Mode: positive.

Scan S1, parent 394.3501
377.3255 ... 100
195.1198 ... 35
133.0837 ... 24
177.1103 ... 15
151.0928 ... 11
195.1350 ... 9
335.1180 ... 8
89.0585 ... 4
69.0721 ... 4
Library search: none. Formula candidates: C25H48NS+, score 0.20. Neutral losses: NH3 to 377.3255. Observed at 1.9 min.

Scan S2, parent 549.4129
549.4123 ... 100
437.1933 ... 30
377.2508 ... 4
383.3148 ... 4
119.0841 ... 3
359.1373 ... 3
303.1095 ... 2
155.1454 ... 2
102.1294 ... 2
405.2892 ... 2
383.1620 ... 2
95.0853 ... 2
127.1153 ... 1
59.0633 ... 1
Tentative composition C31H58NaO6+. A better scan would help confirm this. Observed at 1.5 min.

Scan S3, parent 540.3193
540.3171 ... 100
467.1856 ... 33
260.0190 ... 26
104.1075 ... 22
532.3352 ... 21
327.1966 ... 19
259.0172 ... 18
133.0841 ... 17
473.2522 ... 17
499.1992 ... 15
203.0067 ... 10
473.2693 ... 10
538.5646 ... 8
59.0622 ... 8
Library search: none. No confident formula. Low-mass fragments fit 104.1075 C5H14NO+. Often a marker: 104.1075 (choline); isomers are possible. Observed at 2.0 min.

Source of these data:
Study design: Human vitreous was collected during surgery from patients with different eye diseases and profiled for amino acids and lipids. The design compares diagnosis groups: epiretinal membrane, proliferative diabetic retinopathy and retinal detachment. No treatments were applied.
Run type: pooled QC
Method: positive mode
Dataset: Metabolomics Workbench ST000699 - GNPS - Human vitreous amino acid & lipid analysis
MassIVE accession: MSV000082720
